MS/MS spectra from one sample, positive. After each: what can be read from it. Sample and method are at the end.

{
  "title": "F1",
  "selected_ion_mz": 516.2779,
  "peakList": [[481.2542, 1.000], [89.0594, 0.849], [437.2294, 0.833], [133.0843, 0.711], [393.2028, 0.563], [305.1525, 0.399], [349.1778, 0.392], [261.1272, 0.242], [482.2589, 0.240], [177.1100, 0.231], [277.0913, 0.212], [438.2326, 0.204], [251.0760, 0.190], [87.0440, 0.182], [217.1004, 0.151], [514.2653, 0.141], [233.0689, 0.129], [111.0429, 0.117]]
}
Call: Ion formula probably C24H42N3O7S+. This ion alone may not settle the call. (p = 0.58). RT = 4.0 min.
Peaks: 87.0440: C4H7O2+ | 251.0760: C13H15O3S+ | 277.0913: C15H17O3S+

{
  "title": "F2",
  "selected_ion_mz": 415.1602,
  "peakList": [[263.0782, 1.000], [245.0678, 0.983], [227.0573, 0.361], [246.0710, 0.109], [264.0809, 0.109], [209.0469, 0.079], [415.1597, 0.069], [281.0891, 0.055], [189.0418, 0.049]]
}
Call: Candidate ion formulas, none certain: C20H23N4O6+ (score 0.09, explains 94%). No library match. RT = 3.5 min

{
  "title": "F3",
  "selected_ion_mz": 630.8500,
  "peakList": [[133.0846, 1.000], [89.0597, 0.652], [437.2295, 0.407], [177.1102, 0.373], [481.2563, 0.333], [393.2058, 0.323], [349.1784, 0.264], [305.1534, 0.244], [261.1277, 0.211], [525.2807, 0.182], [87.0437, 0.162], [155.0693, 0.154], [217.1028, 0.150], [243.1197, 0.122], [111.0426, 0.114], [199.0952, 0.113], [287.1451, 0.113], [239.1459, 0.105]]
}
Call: By mass alone: 89.0597 C4H9O2+, 87.0437 C4H7O2+. Formula: undetermined. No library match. RT = 3.8 min

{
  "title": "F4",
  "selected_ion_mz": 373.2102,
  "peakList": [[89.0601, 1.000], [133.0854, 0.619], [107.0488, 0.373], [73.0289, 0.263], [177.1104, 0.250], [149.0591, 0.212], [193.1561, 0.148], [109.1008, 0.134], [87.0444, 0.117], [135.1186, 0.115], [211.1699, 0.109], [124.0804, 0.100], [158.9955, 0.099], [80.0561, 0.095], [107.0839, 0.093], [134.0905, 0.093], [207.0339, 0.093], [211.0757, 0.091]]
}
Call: By mass alone: 135.1186 C10H15+, 89.0601 C4H9O2+, 87.0444 C4H7O2+, 73.0289 C3H5O2+. Formula: undetermined. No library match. RT = 3.6 min

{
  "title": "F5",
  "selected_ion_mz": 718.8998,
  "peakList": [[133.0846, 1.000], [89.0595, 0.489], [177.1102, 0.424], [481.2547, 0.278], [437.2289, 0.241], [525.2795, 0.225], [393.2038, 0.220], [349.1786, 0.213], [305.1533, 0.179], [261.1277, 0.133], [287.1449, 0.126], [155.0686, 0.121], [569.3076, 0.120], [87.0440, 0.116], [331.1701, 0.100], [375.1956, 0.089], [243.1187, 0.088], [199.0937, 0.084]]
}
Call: By mass alone: 89.0595 C4H9O2+, 87.0440 C4H7O2+. Formula: undetermined. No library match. RT = 3.9 min

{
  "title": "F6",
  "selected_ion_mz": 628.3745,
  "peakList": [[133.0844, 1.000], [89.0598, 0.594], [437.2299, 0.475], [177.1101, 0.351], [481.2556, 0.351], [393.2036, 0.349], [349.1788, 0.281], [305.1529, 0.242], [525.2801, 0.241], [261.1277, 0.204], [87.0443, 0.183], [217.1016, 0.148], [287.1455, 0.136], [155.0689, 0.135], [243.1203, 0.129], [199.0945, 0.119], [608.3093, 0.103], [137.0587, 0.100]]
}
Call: By mass alone: 89.0598 C4H9O2+, 87.0443 C4H7O2+. Formula: undetermined. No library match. RT = 3.8 min

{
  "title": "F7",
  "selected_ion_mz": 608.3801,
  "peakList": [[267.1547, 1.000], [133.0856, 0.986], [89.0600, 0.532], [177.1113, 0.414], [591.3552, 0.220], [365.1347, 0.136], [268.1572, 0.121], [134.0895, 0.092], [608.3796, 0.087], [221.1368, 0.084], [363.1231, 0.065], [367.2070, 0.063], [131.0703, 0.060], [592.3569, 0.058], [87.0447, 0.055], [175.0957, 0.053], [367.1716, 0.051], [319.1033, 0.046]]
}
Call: The ion is C26H58NO14+. (p = 1.00). RT = 3.4 min.
Peaks: 87.0447: C4H7O2+ | 89.0600: C4H9O2+ | 131.0703: C6H11O3+ | 133.0856: C6H13O3+ | 175.0957: C8H15O4+ | 177.1113: C8H17O4+ | 319.1033: C13H19O9+ | 365.1347: C11H25O13+ | 591.3552: C26H55O14+ (NH3 lost)

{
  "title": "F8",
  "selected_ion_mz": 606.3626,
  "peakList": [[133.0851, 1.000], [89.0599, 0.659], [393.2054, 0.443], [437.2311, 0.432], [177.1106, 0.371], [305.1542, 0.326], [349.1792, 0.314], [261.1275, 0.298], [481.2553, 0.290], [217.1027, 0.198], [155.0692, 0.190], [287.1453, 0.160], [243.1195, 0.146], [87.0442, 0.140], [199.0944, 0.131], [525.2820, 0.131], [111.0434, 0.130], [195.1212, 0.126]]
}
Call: By mass alone: 89.0599 C4H9O2+, 87.0442 C4H7O2+. Formula: undetermined. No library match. RT = 3.8 min

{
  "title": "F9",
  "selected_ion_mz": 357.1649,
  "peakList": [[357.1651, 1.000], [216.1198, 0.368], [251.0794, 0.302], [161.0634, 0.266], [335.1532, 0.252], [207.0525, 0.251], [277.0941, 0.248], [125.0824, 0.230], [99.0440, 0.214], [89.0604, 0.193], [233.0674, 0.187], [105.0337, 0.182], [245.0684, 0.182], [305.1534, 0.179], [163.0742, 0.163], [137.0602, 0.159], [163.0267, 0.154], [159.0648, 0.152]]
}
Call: By mass alone: 89.0604 C4H9O2+. Formula: undetermined. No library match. RT = 3.4 min

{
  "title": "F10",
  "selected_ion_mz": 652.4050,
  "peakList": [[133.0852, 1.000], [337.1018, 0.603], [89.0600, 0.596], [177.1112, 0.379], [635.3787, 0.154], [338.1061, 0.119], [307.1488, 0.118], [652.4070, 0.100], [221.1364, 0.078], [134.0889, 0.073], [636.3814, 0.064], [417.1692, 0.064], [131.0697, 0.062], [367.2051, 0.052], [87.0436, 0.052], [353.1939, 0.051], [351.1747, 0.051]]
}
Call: [M+NH4]+ of C28H58O15; best candidate, uncertain: HO-PEG14-OH, OCCOCCOCCOCCOCCOCCOCCOCCOCCOCCOCCOCCOCCOCCO. A better scan would help confirm this. (p = 0.57). RT = 3.5 min.
Peaks: 87.0436: C4H7O2+ | 89.0600: C4H9O2+ | 131.0697: C6H11O3+ | 133.0852: C6H13O3+ | 177.1112: C8H17O4+ | 307.1488: C24H19+ | 652.4070: precursor
Candidates for C28H58O15 [M+NH4]+, with the chance of each: HO-PEG14-OH, OCCOCCOCCOCCOCCOCCOCCOCCOCCOCCOCCOCCOCCOCCO (0.57) | none of these (0.43)

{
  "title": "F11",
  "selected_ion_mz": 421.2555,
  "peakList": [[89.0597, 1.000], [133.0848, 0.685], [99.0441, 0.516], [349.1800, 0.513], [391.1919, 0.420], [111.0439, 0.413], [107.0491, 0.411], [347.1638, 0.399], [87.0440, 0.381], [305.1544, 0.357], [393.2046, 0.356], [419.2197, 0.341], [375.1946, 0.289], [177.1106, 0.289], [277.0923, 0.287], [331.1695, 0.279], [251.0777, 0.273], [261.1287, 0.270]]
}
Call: By mass alone: 89.0597 C4H9O2+, 87.0440 C4H7O2+. Formula: undetermined. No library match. RT = 3.6 min

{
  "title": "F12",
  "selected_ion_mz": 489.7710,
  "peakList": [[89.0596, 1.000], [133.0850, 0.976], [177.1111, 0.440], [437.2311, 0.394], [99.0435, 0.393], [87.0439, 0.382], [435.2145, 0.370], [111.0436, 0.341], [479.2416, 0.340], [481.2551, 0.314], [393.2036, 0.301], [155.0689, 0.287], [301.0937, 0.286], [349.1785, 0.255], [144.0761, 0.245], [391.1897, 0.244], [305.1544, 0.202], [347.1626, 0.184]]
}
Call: By mass alone: 89.0596 C4H9O2+, 87.0439 C4H7O2+. Formula: undetermined. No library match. RT = 3.8 min

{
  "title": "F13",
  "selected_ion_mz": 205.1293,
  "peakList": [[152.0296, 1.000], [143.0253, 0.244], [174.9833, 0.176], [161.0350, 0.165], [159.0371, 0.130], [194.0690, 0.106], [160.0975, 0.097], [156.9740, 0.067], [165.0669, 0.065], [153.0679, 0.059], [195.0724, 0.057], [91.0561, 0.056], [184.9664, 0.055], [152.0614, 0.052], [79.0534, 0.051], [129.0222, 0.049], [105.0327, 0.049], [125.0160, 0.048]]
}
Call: Ion formula probably C10H18N2NaO+. This ion alone may not settle the call. Much of the strong signal is not assigned to this ion. RT = 3.6 min

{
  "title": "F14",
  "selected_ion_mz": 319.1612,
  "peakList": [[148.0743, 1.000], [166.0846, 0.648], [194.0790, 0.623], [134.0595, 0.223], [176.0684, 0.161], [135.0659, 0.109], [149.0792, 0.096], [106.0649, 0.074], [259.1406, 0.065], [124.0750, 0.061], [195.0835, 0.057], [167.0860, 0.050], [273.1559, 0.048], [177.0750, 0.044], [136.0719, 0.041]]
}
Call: Candidate ion formulas, none certain: C12H23N4O6+ (score 0.18, explains 93%). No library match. RT = 3.8 min

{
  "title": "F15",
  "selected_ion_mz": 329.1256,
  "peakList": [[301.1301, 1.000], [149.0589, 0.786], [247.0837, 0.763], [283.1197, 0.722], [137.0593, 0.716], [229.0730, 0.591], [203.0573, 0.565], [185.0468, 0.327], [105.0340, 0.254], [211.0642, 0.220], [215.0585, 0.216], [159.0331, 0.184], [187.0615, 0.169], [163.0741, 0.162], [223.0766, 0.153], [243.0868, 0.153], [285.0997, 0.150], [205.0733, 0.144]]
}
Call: Likely metal adduct ion. A better scan would help confirm this. (p = 0.64). RT = 3.4 min

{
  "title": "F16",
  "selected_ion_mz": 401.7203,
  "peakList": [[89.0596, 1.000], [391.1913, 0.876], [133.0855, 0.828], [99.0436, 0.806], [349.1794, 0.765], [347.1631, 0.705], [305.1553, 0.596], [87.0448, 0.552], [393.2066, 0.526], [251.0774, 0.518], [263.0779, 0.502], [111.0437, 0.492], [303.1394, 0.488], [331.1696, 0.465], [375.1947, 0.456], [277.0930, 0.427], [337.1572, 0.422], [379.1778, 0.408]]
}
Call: By mass alone: 89.0596 C4H9O2+, 87.0448 C4H7O2+. Formula: undetermined. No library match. RT = 3.6 min

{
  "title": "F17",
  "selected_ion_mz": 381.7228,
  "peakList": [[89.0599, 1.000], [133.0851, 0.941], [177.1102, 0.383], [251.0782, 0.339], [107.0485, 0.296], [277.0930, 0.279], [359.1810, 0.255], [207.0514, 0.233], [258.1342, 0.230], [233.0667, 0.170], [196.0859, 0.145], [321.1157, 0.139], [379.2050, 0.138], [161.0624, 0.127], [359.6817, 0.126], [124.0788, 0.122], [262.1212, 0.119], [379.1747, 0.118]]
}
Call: By mass alone: 89.0599 C4H9O2+. Formula: undetermined. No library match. RT = 3.6 min

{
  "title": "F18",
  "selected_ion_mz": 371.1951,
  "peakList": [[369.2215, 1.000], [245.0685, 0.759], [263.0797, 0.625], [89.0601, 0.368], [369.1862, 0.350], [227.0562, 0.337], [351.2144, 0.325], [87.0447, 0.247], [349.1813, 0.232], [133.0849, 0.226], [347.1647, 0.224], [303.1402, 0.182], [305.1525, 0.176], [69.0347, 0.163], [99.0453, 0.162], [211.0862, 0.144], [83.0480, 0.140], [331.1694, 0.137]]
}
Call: By mass alone: 89.0601 C4H9O2+, 87.0447 C4H7O2+. Formula: undetermined. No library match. RT = 3.5 min

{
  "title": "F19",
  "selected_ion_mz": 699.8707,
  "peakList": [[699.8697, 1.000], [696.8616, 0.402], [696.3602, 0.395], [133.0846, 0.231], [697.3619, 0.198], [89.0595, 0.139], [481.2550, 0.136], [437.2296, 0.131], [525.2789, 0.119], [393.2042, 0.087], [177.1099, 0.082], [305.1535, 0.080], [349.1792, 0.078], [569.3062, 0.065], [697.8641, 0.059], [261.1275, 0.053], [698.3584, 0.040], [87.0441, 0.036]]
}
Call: By mass alone: 89.0595 C4H9O2+, 87.0441 C4H7O2+. Formula: undetermined. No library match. RT = 3.9 min

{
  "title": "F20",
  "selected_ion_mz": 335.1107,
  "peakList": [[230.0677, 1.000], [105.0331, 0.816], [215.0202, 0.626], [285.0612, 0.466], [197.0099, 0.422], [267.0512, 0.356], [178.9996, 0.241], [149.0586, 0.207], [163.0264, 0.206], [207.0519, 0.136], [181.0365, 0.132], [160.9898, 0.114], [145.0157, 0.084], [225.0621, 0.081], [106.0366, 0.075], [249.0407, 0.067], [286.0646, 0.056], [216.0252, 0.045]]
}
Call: Likely metal adduct ion. (p = 0.52). RT = 3.7 min

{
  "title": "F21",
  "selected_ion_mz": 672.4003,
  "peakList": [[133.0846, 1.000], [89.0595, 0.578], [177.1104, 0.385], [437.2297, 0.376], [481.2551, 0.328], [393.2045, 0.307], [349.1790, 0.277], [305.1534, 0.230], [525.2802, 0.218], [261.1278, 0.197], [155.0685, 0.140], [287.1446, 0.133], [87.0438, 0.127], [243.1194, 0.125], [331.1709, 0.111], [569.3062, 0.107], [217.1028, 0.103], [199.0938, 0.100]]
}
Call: By mass alone: 89.0595 C4H9O2+, 87.0438 C4H7O2+. Formula: undetermined. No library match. RT = 3.9 min

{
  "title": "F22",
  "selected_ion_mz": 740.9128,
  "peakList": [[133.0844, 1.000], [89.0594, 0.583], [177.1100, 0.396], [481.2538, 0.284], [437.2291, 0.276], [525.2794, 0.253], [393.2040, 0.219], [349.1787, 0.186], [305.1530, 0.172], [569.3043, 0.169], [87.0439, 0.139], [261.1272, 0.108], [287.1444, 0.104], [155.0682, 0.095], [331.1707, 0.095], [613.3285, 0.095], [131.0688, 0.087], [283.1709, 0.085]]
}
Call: By mass alone: 89.0594 C4H9O2+, 87.0439 C4H7O2+. Formula: undetermined. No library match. RT = 4.0 min

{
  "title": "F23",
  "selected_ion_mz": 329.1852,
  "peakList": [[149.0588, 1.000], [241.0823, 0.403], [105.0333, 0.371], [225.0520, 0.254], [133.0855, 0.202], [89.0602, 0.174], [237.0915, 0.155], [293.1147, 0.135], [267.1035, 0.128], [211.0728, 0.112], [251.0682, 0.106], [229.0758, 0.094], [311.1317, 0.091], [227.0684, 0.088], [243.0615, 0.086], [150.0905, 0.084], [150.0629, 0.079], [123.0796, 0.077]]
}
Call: Ion formula probably C19H25N2O3+. (p = 0.51). RT = 3.5 min.
Peaks: 105.0333: C7H5O+ | 123.0796: C8H11O+ | 149.0588: C9H9O2+ (C10H16N2O lost) | 150.0905: C9H12NO+ (C10H13NO2 lost) | 237.0915: C16H13O2+ (C3H12N2O lost)

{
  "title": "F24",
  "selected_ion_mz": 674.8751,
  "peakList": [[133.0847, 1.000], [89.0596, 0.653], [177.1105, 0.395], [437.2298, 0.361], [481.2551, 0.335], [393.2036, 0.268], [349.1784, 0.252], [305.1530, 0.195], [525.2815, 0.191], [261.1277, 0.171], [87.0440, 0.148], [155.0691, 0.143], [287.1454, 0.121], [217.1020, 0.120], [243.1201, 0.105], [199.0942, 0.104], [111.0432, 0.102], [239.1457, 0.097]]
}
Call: By mass alone: 89.0596 C4H9O2+, 87.0440 C4H7O2+. Formula: undetermined. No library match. RT = 3.9 min

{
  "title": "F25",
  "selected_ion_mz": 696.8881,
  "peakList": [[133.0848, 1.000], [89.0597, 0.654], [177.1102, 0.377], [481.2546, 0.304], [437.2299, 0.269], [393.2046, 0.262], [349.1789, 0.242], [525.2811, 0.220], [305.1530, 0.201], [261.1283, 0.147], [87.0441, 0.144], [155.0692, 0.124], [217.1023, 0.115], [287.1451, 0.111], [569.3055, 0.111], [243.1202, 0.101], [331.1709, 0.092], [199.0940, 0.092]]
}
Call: By mass alone: 89.0597 C4H9O2+, 87.0441 C4H7O2+. Formula: undetermined. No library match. RT = 3.9 min

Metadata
Organism or sample type: Homo sapiens
Instrument: impact
Preparation in this study: C18 reversed-phase UHPLC on a Bruker Maxis Impact, positive polarity LC-MS/MS. Solvent blanks, standard mixes and swab blanks run alongside samples.
Method: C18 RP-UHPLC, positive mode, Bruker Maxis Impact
Material: Stool
Dataset: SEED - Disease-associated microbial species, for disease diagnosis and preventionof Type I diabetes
